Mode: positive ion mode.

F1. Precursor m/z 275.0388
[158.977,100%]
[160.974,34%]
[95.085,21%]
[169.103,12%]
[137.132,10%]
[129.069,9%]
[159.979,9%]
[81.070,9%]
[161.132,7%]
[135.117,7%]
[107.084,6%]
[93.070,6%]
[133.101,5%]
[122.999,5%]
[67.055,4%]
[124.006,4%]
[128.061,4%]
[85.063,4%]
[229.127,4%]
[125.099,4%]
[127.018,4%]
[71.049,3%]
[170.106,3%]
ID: Best ion formula, uncertain: C16H13Cl2+. Observed at 4.7 min.

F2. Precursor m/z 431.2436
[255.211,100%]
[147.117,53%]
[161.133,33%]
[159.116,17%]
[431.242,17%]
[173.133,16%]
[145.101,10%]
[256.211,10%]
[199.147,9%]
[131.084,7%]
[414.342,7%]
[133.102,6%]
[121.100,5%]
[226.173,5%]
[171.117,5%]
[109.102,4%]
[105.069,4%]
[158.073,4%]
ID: [M+H-2H2O]+ of C25H38O8; probably Androsterone glucuronide, CC12CCC3C(CCC4CC(OC5OC(C(=O)O)C(O)C(O)C5O)CCC43C)C1CCC2=O or a near isomer. Observed at 4.7 min.
Ranked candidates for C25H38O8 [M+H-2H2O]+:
- 0.80 Androsterone glucuronide, CC12CCC3C(CCC4CC(OC5OC(C(=O)O)C(O)C(O)C5O)CCC43C)C1CCC2=O
- 0.06 5alpha-dihydrotestosterone 17-O-(beta-glucuronate), CC12CCC(=O)CC1CCC1C2CCC2(C)C(OC3OC(C(=O)O)C(O)C(O)C3O)CCC12
- 0.14 something else

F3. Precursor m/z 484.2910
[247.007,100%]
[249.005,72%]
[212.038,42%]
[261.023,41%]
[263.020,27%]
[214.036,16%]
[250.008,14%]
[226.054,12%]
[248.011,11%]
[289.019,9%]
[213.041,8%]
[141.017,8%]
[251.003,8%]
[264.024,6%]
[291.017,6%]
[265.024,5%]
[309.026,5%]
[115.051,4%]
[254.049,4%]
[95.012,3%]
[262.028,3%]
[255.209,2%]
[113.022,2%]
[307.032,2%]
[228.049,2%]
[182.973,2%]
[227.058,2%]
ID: The ion is C25H42NO8+. This scan alone may not settle the call. Observed at 4.8 min.

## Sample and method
Organism or sample type: Homo sapiens
Mass spectrometer: maXis
Sample metadata: treatment: storage in freezer for 1 month; material: urine
Dataset: Urine Storage Study 5.16.22
